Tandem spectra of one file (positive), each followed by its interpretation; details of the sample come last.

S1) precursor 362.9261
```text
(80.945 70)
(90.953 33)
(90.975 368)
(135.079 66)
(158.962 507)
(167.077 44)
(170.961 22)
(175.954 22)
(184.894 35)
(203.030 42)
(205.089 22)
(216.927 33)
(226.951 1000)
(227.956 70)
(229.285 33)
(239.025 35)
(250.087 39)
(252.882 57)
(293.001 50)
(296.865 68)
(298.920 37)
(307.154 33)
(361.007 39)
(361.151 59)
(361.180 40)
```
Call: Reads as inorganic or metal-containing ion. RT = 872 s

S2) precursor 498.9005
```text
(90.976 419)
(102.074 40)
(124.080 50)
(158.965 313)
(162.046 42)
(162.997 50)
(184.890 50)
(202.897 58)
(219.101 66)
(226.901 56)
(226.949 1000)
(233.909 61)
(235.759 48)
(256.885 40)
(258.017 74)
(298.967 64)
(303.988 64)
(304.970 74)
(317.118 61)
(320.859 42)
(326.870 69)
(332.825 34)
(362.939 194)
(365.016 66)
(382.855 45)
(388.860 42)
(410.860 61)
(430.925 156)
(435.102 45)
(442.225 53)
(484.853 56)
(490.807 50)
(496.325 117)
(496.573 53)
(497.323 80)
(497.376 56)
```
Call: Reads as inorganic or metal-containing ion. This scan alone may not settle the call. RT = 875 s

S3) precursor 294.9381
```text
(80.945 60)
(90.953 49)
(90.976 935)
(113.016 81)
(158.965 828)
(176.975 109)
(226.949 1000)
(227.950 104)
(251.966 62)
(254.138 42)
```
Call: Reads as inorganic or metal-containing ion. RT = 877 s

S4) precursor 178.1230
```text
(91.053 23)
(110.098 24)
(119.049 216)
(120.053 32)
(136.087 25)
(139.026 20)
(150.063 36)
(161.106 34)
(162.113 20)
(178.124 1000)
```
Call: Mass differences fit C3H9N to 119.049. Formula candidates: C11H16NO+, score 0.31. RT = 879 s

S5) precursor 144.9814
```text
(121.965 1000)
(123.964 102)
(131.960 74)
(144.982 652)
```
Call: Reads as inorganic or metal-containing ion. RT = 880 s

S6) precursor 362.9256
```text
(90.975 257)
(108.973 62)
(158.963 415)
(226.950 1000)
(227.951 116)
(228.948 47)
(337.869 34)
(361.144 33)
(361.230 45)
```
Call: Reads as inorganic or metal-containing ion. RT = 882 s

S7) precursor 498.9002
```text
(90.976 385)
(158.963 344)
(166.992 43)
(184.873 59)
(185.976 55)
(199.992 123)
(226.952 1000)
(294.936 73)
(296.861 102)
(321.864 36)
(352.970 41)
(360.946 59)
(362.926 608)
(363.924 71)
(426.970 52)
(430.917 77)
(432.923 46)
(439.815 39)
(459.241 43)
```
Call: Reads as inorganic or metal-containing ion. RT = 882 s

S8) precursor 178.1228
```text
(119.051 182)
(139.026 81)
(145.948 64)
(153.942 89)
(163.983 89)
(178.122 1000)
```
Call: Composition C11H16NO+; not identified further. This scan alone may not settle the call. RT = 883 s

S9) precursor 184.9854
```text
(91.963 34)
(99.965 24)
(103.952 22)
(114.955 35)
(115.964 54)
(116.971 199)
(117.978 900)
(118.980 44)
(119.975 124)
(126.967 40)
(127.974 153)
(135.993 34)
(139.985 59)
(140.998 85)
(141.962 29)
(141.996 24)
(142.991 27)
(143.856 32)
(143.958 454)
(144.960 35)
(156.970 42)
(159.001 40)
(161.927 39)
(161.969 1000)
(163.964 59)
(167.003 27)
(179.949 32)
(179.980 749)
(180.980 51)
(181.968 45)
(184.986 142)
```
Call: Reads as inorganic or metal-containing ion. RT = 884 s

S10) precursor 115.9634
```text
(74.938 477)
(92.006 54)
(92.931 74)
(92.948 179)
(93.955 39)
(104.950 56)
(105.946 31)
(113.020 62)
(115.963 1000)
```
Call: Reads as inorganic or metal-containing ion. This scan alone may not settle the call. RT = 884 s

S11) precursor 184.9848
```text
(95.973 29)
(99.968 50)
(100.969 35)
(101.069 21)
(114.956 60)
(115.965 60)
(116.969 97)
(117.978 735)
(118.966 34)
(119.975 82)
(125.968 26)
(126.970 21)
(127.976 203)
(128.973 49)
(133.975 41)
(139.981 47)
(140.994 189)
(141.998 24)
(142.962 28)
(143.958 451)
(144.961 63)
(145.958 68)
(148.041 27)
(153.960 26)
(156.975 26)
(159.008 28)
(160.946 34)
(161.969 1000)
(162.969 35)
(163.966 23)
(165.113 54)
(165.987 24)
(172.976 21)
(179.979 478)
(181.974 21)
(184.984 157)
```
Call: Reads as inorganic or metal-containing ion. RT = 885 s

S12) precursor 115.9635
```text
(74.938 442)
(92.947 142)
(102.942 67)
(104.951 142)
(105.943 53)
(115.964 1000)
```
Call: Reads as inorganic or metal-containing ion. This scan alone may not settle the call. RT = 885 s

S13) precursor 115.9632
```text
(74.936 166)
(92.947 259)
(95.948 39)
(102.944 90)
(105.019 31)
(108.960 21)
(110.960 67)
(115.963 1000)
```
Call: Reads as inorganic or metal-containing ion. RT = 886 s

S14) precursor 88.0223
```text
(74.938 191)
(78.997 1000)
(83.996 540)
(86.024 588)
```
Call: Ion formula probably C3H6NS+. This scan alone may not settle the call. Some main peaks are unassigned, so the spectrum may be mixed. RT = 886 s

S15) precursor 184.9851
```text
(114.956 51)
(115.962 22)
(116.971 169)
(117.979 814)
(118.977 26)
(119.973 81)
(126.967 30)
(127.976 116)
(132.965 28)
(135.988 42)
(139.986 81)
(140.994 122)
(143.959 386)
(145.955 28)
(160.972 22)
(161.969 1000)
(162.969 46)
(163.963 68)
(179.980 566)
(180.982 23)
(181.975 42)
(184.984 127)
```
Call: Reads as inorganic or metal-containing ion. RT = 887 s

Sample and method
Source: Mus musculus
Acquired on: maXis
Study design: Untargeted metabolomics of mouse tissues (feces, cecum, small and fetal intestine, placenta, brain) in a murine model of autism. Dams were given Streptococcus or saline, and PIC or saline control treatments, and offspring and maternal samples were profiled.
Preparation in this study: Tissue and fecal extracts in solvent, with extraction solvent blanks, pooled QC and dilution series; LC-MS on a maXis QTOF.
Title: CalTech murine model autism study
Repository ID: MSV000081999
